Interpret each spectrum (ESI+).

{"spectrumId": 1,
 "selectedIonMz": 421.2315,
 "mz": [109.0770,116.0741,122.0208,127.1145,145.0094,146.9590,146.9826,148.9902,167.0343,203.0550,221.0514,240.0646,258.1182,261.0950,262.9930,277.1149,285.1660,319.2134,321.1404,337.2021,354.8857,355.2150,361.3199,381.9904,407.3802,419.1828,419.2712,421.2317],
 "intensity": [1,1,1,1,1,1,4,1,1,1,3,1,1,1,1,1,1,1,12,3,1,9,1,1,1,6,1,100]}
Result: [M+Na]+ of C18H39O7P; best candidate, uncertain: Tri(butoxyethyl)phosphate, CCCCOCCOP(=O)(OCCOCCCC)OCCOCCCC. RT = 358 s

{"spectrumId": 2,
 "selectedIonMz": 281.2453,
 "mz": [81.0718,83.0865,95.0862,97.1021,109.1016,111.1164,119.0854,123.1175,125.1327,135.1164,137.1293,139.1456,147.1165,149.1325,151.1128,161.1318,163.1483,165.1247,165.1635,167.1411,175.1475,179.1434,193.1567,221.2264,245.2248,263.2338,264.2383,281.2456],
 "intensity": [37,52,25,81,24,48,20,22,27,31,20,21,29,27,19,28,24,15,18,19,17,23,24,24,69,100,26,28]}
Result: C18H33O2+; most likely C18H32O2 as [M+H]+. No structure assigned. Class: Fatty Acyls. RT = 358 s.
Peak formulas, by exact mass: 281.2456 C18H33O2+ precursor; 245.2248 C18H29+; 221.2264 C16H29+; 193.1567 C13H21O+; 179.1434 C12H19O+; 165.1635 C12H21+; 163.1483 C12H19+; 151.1128 C10H15O+; 149.1325 C11H17+; 147.1165 C11H15+; 135.1164 C10H15+; 125.1327 C9H17+; 123.1175 C9H15+; 119.0854 C9H11+; 111.1164 C8H15+; 109.1016 C8H13+; 97.1021 C7H13+; 95.0862 C7H11+; 83.0865 C6H11+

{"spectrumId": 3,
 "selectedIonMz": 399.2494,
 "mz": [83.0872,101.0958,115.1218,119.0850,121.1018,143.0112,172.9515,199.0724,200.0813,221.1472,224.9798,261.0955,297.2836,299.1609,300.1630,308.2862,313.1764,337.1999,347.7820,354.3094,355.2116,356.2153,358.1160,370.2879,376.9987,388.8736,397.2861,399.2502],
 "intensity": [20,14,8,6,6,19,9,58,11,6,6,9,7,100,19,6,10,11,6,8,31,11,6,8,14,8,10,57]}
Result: [M+H]+ of C18H39O7P; a weak lead is Tri(butoxyethyl)phosphate, CCCCOCCOP(=O)(OCCOCCCC)OCCOCCCC or something close to it. Class: Organic phosphoric acids and derivatives. RT = 358 s.
Possible structures for C18H39O7P [M+H]+ (probability): Tri(butoxyethyl)phosphate, CCCCOC(C)OP(=O)(OC(C)OCCCC)OC(C)OCCCC 46%; tris[1-(2-methylpropoxy)ethyl] phosphate, CC(C)COC(C)OP(=O)(OC(C)OCC(C)C)OC(C)OCC(C)C 5%; none of these 49%
Peak formulas, by exact mass: 399.2502 C18H40O7P+ precursor; 313.1764 C13H30O6P+; 299.1609 C12H28O6P+; 199.0724 C6H16O5P+; 121.1018 C9H13+; 119.0850 C9H11+; 101.0958 C6H13O+; 83.0872 C6H11+

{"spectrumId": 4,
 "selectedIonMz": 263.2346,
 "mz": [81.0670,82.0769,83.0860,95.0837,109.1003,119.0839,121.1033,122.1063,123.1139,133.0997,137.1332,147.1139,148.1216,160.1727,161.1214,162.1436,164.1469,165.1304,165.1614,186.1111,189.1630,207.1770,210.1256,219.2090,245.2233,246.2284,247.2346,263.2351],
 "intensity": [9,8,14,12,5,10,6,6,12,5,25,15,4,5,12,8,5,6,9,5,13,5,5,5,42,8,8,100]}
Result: The ion is C18H31O+. RT = 358 s

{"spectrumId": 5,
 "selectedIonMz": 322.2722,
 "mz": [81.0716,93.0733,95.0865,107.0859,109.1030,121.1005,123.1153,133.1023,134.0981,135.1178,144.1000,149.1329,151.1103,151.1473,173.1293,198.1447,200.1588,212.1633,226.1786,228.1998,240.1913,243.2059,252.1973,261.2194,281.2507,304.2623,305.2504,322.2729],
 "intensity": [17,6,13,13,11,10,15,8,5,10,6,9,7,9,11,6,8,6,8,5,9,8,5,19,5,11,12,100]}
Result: Likely the lipid NAE 18:3 (C20H35NO2, [M+H]+). RT = 359 s.
Peak formulas, by exact mass: 322.2729 C20H36NO2+ precursor; 305.2504 C20H33O2+; 304.2623 C20H34NO+; 281.2507 C18H33O2+; 261.2194 C18H29O+; 252.1973 C15H26NO2+; 226.1786 C13H24NO2+; 212.1633 C12H22NO2+; 151.1473 C11H19+; 151.1103 C10H15O+; 149.1329 C11H17+; 135.1178 C10H15+; 134.0981 C9H12N+; 133.1023 C10H13+; 123.1153 C9H15+; 121.1005 C9H13+; 109.1030 C8H13+; 107.0859 C8H11+; 95.0865 C7H11+; 81.0716 C6H9+

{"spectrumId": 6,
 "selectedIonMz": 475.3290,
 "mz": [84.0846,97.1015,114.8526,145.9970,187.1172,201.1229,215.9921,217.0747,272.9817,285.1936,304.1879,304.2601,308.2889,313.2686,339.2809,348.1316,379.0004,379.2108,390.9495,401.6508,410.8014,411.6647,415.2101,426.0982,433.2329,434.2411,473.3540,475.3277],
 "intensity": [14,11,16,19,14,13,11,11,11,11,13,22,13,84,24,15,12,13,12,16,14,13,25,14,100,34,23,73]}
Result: Best ion formula, uncertain: C25H47O8+. This scan alone may not settle the call. Much of the strong signal is not assigned to this ion. RT = 362 s

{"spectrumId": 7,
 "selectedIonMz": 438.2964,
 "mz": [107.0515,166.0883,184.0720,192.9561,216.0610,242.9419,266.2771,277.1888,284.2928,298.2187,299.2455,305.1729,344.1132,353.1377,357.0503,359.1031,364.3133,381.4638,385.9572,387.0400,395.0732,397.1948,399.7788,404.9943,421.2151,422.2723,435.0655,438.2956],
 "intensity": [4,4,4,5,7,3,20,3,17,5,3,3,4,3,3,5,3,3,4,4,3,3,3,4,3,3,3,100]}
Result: The ion is C21H45NO6P+. This scan alone may not settle the call. RT = 364 s

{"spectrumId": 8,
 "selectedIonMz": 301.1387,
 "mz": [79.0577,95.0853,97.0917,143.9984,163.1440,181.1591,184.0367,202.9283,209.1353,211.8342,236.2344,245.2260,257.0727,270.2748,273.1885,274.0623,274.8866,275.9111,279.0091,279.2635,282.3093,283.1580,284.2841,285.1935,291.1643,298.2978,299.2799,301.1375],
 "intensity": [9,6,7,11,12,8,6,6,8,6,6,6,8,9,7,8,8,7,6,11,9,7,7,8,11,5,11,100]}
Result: Best ion formula, uncertain: C16H22NaO4+. This scan alone may not settle the call. RT = 365 s

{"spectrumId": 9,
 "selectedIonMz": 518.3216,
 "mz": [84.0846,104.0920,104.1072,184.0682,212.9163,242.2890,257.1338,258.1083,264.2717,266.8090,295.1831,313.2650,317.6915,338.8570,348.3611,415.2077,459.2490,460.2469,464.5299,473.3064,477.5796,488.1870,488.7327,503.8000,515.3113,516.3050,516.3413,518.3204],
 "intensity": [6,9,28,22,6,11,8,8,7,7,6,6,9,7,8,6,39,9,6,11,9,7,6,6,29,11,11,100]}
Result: The ion is C24H50NNaO7P+. This ion alone may not settle the call. RT = 365 s

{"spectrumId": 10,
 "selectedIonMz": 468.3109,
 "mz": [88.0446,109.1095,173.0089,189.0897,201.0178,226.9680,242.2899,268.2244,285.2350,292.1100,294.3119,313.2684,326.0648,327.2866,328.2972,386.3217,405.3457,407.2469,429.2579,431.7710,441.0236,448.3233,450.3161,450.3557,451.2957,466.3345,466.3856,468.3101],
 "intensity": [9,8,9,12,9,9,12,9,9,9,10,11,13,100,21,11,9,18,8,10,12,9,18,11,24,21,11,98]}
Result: Best ion formula, uncertain: C22H47NO7P+. Class: Glycerophospholipids. This scan alone may not settle the call. RT = 371 s.
Peak formulas, by exact mass: 468.3101 C22H47NO7P+ precursor; 327.2866 C20H39O3+; 268.2244 C16H30NO2+; 189.0897 C12H13O2+

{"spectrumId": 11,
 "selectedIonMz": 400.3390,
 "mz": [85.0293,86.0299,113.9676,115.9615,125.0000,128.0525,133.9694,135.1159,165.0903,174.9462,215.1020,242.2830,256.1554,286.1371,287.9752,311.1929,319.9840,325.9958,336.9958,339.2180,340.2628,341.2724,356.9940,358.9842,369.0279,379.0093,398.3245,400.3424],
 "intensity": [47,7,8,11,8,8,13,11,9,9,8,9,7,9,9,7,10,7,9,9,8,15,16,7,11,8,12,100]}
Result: The ion is C23H46NO4+. This scan alone may not settle the call. RT = 371 s

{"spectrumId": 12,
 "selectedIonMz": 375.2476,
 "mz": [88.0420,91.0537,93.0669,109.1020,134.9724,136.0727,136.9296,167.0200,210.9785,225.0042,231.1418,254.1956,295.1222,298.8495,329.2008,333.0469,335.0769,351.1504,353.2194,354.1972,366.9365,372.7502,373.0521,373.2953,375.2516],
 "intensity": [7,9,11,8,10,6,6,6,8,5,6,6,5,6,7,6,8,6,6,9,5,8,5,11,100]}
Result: The ion is C21H36NaO4+. This ion alone may not settle the call. RT = 378 s

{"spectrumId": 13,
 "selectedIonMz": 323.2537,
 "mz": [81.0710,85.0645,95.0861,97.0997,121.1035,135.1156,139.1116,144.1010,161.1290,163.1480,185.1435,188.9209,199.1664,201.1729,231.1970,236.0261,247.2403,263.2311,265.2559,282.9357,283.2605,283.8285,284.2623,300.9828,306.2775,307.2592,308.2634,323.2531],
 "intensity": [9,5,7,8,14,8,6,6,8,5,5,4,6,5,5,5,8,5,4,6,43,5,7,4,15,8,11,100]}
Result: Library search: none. Formula: undetermined. Small ions: 97.0997 C7H13+, 95.0861 C7H11+, 81.0710 C6H9+. RT = 381 s

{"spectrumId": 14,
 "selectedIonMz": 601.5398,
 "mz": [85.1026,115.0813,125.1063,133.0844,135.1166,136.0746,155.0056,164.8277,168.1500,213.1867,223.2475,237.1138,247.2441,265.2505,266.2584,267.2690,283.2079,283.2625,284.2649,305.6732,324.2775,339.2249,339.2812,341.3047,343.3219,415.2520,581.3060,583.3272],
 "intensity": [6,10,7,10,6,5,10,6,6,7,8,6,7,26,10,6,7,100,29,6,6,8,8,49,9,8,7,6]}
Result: Best ion formula, uncertain: C36H73O6+. This scan alone may not settle the call. RT = 381 s.
Peak formulas, by exact mass: 343.3219 C21H43O3+; 341.3047 C21H41O3+; 283.2625 C18H35O2+; 267.2690 C18H35O+; 265.2505 C18H33O+; 247.2441 C18H31+; 213.1867 C13H25O2+; 135.1166 C10H15+; 85.1026 C6H13+

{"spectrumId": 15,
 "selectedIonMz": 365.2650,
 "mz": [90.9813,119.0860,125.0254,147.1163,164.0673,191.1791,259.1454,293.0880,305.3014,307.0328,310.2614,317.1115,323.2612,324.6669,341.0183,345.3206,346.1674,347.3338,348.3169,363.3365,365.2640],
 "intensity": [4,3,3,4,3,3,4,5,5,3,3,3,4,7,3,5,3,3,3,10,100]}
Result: Best ion formula, uncertain: C20H38NaO4+. This ion alone may not settle the call. RT = 382 s

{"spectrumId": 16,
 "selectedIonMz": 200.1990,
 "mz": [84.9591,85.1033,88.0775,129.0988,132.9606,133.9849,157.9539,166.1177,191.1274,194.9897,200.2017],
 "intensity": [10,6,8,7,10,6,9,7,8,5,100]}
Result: The ion is C12H26NO+. This scan alone may not settle the call. RT = 382 s

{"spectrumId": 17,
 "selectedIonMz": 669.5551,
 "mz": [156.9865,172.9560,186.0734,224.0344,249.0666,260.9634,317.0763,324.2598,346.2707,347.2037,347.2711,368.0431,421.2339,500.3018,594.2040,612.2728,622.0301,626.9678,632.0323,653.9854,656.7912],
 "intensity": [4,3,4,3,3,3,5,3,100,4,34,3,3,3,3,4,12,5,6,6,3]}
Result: Best ion formula, uncertain: C40H74N2NaO4+. This scan alone may not settle the call. RT = 382 s

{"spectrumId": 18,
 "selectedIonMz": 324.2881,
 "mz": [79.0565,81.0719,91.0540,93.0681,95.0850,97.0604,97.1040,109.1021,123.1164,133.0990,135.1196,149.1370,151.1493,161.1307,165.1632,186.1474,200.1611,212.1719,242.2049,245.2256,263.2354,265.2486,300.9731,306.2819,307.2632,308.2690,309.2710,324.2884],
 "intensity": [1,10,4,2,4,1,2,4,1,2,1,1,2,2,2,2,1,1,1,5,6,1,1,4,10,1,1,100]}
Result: Tentatively the lipid NAE 18:2 (C20H37NO2, [M+H]+). RT = 383 s.
Peak formulas, by exact mass: 324.2884 C20H38NO2+ precursor; 307.2632 C20H35O2+; 306.2819 C20H36NO+; 263.2354 C18H31O+; 245.2256 C18H29+; 186.1474 C10H20NO2+; 165.1632 C12H21+; 161.1307 C12H17+; 151.1493 C11H19+; 123.1164 C9H15+; 109.1021 C8H13+; 95.0850 C7H11+; 93.0681 C7H9+; 91.0540 C7H7+

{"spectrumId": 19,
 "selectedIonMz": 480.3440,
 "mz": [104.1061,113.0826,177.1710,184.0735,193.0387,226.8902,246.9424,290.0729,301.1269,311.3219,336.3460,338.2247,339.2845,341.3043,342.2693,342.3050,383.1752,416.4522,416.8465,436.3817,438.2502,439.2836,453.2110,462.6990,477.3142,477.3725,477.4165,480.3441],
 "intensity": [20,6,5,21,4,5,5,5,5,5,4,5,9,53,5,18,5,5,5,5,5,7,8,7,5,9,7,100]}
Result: Best ion formula, uncertain: C24H51NO6P+. Class: Glycerophospholipids. RT = 385 s.
Peak formulas, by exact mass: 480.3441 C24H51NO6P+ precursor; 341.3043 C21H41O3+; 184.0735 C5H15NO4P+; 104.1061 C5H14NO+

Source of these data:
Source: Homo sapiens
MS platform: impact
Run details: method: C18 reverse phase, ESI positive, Maxis Impact HD; extract: ethanol-water (9:1); clinical group: healthy; material: feces; time: day 24
Title: Malawi Legume Study
